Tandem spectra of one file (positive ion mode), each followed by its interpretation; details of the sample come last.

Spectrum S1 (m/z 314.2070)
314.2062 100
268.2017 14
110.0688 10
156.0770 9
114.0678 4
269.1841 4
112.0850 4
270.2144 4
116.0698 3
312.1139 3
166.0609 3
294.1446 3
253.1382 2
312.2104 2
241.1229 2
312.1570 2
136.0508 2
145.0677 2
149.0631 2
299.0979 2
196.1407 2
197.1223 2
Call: Likely formula C15H27N3O4 ([M+H]+, ion C15H28N3O4+). Retention time: 85 s.

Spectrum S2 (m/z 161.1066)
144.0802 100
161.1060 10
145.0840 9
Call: [M+H]+ of C10H12N2; best candidate, uncertain: Tryptamine, NCCc1c[nH]c2ccccc12. Class: Indoles and derivatives. Estimated probability 0.69. Retention time: 85 s.
Assigned peaks: 161.1060: C10H13N2+ precursor; 144.0802: C10H10N+ (loss of NH3)
Possible structures for C10H12N2 [M+H]+ (probability): Tryptamine, NCCc1c[nH]c2ccccc12 69%; other 31%

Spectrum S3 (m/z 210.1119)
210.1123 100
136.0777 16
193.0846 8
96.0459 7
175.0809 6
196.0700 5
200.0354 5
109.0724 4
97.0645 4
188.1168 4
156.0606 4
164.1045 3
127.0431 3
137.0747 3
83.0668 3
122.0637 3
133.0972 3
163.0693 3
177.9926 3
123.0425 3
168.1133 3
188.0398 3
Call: Best ion formula, uncertain: C11H16NO3+. Retention time: 89 s.

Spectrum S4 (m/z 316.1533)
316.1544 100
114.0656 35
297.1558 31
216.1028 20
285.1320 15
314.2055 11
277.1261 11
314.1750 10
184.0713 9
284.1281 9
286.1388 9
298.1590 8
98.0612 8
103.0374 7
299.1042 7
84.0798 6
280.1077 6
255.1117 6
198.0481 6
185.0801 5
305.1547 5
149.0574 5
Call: Small ions: 114.0656 C4H8N3O+, 84.0798 C5H10N+. Commonly read as 84.0798 (lysine or pipecolate immonium), though other structures fit. Retention time: 89 s.

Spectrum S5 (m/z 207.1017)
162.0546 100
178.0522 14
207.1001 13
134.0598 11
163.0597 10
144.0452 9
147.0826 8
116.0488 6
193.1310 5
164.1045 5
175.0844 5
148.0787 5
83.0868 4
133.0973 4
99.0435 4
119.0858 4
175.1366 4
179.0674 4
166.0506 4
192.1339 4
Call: Best ion formula, uncertain: C12H15O3+. This spectrum alone may not be enough to confirm it. Much of the strong signal is not assigned to this ion. Retention time: 90 s.

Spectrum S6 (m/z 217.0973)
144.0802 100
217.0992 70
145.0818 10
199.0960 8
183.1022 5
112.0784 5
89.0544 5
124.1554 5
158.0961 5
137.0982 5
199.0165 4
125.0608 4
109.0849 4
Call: Small ions: 144.0802 C10H10N+. Formula candidates: C12H13N2O2+, score 0.34. Retention time: 94 s.

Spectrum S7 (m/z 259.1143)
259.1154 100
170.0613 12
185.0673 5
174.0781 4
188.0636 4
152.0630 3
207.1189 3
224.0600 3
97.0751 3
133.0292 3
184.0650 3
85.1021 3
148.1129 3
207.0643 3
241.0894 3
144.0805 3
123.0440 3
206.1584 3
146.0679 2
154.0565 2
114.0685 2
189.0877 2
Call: Small ions: 97.0751 C5H9N2+. Retention time: 95 s.

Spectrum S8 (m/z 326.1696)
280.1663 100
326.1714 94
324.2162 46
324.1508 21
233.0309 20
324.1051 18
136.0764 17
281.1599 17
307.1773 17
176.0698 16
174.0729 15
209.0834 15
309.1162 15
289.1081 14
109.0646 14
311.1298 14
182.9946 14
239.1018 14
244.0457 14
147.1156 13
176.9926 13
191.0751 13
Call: Small ions: 147.1156 C11H15+, 109.0646 C7H9O+. Retention time: 102 s.

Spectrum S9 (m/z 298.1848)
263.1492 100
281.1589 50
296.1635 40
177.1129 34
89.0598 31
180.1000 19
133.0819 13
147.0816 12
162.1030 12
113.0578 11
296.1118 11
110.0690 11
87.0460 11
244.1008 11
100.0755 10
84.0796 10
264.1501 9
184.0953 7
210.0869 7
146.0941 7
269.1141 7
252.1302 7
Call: Precursor loses NH3 to 281.1589. Small ions: 100.0755 C5H10NO+, 89.0598 C4H9O2+. Commonly read as 89.0598 (polyethylene glycol unit), though other structures fit. Retention time: 110 s.

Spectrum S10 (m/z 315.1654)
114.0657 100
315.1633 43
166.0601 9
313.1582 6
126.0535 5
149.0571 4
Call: Small ions: 114.0657 C4H8N3O+. Formula candidates: C13H23N4O5+, score 0.13. Retention time: 110 s.

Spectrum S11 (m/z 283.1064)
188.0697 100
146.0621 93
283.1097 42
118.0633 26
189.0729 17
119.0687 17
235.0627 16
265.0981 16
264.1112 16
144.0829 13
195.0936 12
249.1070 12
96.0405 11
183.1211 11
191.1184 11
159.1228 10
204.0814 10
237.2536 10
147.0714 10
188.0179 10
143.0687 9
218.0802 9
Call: Ion formula C16H15N2O3+; adduct and structure open. A better scan would help confirm this. Retention time: 112 s.

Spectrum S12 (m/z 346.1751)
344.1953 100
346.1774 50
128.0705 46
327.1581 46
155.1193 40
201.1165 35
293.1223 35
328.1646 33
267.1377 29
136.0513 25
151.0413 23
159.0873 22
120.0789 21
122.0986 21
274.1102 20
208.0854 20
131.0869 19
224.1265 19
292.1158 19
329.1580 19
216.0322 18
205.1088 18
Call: Precursor loses H2O to 328.1646. Small ions: 128.0705 C6H10NO2+. Retention time: 112 s.

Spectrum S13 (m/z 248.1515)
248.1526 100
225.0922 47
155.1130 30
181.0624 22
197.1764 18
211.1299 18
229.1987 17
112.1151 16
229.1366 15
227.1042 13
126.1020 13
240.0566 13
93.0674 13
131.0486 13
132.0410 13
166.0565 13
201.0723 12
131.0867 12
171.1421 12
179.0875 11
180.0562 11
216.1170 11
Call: Small ions: 126.1020 C6H12N3+. Retention time: 120 s.

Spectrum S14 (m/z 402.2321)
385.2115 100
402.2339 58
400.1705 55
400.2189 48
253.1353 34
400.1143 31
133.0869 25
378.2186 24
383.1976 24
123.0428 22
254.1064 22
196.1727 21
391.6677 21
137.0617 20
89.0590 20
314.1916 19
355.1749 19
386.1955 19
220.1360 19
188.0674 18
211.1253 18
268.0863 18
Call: Small ions: 89.0590 C4H9O2+. Commonly read as 89.0590 (polyethylene glycol unit), though other structures fit. Retention time: 121 s.

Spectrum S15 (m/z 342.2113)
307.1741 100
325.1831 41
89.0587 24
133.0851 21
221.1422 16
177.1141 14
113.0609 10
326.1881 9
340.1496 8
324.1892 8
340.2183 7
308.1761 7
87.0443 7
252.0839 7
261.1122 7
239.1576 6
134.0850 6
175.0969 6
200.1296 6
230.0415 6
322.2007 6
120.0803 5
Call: Precursor loses NH3 to 325.1831, H2O + NH3 to 307.1741. Formula candidates: C14H32NO8+, score 0.75. Top candidate: [M+NH4]+ of C14H28O8. Under C14H32NO8+: fragments: 325.1831 C14H29O8+, 307.1741 C14H27O7+, 133.0851 C6H13O3+, 89.0587 C4H9O2+, 87.0443 C4H7O2+. Retention time: 122 s.

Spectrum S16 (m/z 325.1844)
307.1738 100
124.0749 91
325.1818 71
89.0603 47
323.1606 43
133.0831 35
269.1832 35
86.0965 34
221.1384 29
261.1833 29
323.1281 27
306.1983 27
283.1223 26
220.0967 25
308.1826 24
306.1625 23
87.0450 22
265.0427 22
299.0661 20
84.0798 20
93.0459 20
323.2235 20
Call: Precursor loses H2O to 307.1738. Small ions: 86.0965 C5H12N+, 84.0798 C5H10N+. Commonly read as 86.0965 (leucine or isoleucine immonium), 84.0798 (lysine or pipecolate immonium), though other structures fit. Retention time: 122 s.

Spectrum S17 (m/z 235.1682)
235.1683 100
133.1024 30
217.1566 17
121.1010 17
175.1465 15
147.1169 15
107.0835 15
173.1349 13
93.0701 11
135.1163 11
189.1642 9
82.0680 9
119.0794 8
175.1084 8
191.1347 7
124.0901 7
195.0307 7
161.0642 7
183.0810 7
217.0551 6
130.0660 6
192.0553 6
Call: Ion formula C15H23O2+; adduct and structure open. Retention time: 127 s.

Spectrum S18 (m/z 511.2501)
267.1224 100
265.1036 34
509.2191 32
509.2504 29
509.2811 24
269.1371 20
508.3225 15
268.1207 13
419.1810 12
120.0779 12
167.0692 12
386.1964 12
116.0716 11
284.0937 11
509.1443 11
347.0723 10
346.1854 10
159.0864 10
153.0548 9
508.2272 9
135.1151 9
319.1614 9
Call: Best ion formula, uncertain: C24H40NaO10+. Estimated probability 0.60. Retention time: 131 s.
Assigned peaks: 269.1371: C14H21O5+; 267.1224: C14H19O5+; 265.1036: C12H18NaO5+; 167.0692: C9H11O3+; 153.0548: C8H9O3+

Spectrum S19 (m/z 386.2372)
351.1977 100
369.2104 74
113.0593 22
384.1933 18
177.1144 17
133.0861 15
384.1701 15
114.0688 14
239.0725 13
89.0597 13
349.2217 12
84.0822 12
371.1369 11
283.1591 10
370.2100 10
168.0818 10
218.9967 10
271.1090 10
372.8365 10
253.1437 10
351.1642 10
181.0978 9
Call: Best ion formula, uncertain: C16H36NO9+. This spectrum alone may not be enough to confirm it. Retention time: 132 s.

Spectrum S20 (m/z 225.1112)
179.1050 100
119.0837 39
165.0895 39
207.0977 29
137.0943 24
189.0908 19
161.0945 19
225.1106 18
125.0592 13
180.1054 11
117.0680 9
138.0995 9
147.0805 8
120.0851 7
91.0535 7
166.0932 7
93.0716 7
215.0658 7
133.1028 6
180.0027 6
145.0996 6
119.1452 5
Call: Ion formula C12H17O4+; adduct and structure open. A better scan would help confirm this. Estimated probability 0.96. Retention time: 133 s.
Assigned peaks: 225.1106: C12H17O4+ precursor; 189.0908: C12H13O2+ (loss of 2 H2O); 179.1050: C11H15O2+ (loss of CH2O2); 165.0895: C10H13O2+ (loss of C2H4O2); 147.0805: C10H11O+ (loss of C2H6O3); 145.0996: C11H13+ (loss of CH4O4); 125.0592: C7H9O2+; 91.0535: C7H7+

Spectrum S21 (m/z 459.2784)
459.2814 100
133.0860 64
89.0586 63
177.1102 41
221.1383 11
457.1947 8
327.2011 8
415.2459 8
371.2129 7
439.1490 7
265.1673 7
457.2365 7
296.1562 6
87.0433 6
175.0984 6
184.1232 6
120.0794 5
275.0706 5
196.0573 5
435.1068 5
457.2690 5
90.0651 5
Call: Small ions: 133.0860 C6H13O3+, 89.0586 C4H9O2+, 87.0433 C4H7O2+. Commonly read as 133.0860 (polyethylene glycol unit), 89.0586 (polyethylene glycol unit), though other structures fit. Retention time: 134 s.

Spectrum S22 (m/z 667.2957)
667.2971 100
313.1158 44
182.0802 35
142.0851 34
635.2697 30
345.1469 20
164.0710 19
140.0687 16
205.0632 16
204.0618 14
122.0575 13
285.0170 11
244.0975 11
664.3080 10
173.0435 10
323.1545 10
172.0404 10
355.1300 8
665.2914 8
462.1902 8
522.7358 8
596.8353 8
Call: Precursor loses CH4O to 635.2697. Retention time: 137 s.

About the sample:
Organism or sample type: Mus musculus
Instrument: Bruker impact HD (Q-TOF)
Preparation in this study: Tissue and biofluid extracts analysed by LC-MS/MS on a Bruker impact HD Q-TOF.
This injection: material: feces; treatment: saline (vehicle control); time: embryonic day 17.5
Dataset: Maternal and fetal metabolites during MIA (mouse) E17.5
